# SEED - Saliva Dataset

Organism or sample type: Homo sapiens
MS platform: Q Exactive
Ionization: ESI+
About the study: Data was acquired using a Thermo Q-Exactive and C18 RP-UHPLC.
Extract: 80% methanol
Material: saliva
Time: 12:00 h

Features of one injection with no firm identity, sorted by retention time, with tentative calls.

MsmsSpectrum(Spectrum=1, ParentMz=534.3492, Charge="1+", RtSeconds=190, ions=[(70.066,100),(103.075,51,"C5H11O2+"),(244.130,40),(59.050,39,"C3H7O+"),(89.060,37,"C4H9O2+"),(341.185,32),(126.055,29),(133.086,25,"C6H13O3+"),(86.097,24),(98.060,24),(147.076,15),(147.102,8,"C7H15O3+"),(195.114,7),(127.087,7)])
-> Tentative composition C23H52NO12+. Estimated probability 0.58.

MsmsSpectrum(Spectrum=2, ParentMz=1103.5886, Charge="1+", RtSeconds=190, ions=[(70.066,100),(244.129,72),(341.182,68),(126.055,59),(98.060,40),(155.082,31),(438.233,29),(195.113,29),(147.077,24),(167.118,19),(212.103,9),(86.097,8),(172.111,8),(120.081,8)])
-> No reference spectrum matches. No confident formula. Fragments with one fitting formula: 167.118 C9H15N2O+, 155.082 C7H11N2O2+, 147.077 C5H11N2O3+, 126.055 C6H8NO2+, 120.081 C8H10N+, 98.060 C5H8NO+, 86.097 C5H12N+, 70.066 C4H8N+. Commonly read as 70.066 (proline immonium), though other structures fit.

MsmsSpectrum(Spectrum=3, ParentMz=769.4260, Charge="1+", RtSeconds=191, ions=[(70.066,100,"C4H8N+"),(323.171,30,"C14H27O8+"),(263.139,28,"C14H19N2O3+"),(101.071,27,"C4H9N2O+"),(585.304,24,"C29H41N6O7+"),(226.119,24,"C10H16N3O3+"),(84.045,18,"C4H6NO+"),(126.055,13,"C6H8NO2+"),(98.060,11,"C5H8NO+"),(305.161,10),(166.087,9,"C9H12NO2+"),(86.097,5,"C5H12N+"),(195.114,5,"C10H15N2O2+"),(115.087,5,"C5H11N2O+")])
-> Likely formula C38H56N8O9 ([M+H]+, ion C38H57N8O9+). Class: Carboxylic acids and derivatives. Estimated probability 0.83.

MsmsSpectrum(Spectrum=4, ParentMz=696.4379, Charge="1+", RtSeconds=193, ions=[(70.066,100),(89.060,47,"C4H9O2+"),(133.086,26,"C6H13O3+"),(84.045,7),(127.087,7),(86.097,7),(177.112,7,"C8H17O4+"),(229.156,6),(72.081,5),(87.044,4,"C4H7O2+"),(71.069,4),(98.060,3),(115.087,3),(202.131,3)])
-> Composition C30H66NO16+; not identified further. Class: Organooxygen compounds. This scan alone may not settle the call. Estimated probability 0.93.

MsmsSpectrum(Spectrum=5, ParentMz=194.1177, Charge="1+", RtSeconds=194, ions=[(194.118,100,"C11H16NO2+ (precursor)"),(135.044,61,"C8H7O2+ (C3H9N lost)"),(58.066,18,"C3H8N+"),(107.049,2),(136.048,2)])
-> [M]+ of C11H16NO2; best candidate, uncertain: (4-carboxyphenyl)methyl-trimethylazanium, C[N+](C)(C)Cc1ccc(C(=O)O)cc1. Estimated probability 0.58.
Structure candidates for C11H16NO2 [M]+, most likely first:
(4-carboxyphenyl)methyl-trimethylazanium, C[N+](C)(C)Cc1ccc(C(=O)O)cc1, p=0.58
(3-carboxyphenyl)methyl-trimethylazanium, C[N+](C)(C)Cc1cccc(C(=O)O)c1, p=0.06
other, p=0.36

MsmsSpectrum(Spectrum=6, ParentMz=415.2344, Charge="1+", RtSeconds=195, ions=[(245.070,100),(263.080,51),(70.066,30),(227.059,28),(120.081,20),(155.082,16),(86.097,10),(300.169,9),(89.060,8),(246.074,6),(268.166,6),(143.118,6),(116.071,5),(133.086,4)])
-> Tentative composition C22H31N4O4+. This scan alone may not settle the call.

MsmsSpectrum(Spectrum=7, ParentMz=764.4171, Charge="1+", RtSeconds=195, ions=[(70.066,100,"C4H8N+"),(764.418,32,"C34H59N7NaO11+ (precursor)"),(516.351,30),(417.282,28),(98.061,14,"C5H8NO+"),(403.268,14),(279.133,12),(173.092,11,"C7H13N2O3+"),(631.389,9,"C28H56N4NaO10+"),(449.274,9),(86.097,8,"C5H12N+"),(350.205,8),(304.201,7,"C15H27N3NaO2+"),(155.082,7,"C7H11N2O2+")])
-> Likely formula C34H59N7O11 ([M+Na]+, ion C34H59N7NaO11+). Estimated probability 0.76.

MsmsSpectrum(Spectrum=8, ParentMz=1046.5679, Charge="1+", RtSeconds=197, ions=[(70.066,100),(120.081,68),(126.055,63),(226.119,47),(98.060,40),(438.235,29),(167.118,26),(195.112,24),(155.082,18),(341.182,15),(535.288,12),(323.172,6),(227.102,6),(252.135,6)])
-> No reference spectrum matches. No confident formula. Fragments with one fitting formula: 167.118 C9H15N2O+, 155.082 C7H11N2O2+, 126.055 C6H8NO2+, 120.081 C8H10N+, 98.060 C5H8NO+, 70.066 C4H8N+. Commonly read as 120.081 (phenylalanine immonium), 70.066 (proline immonium), though other structures fit.
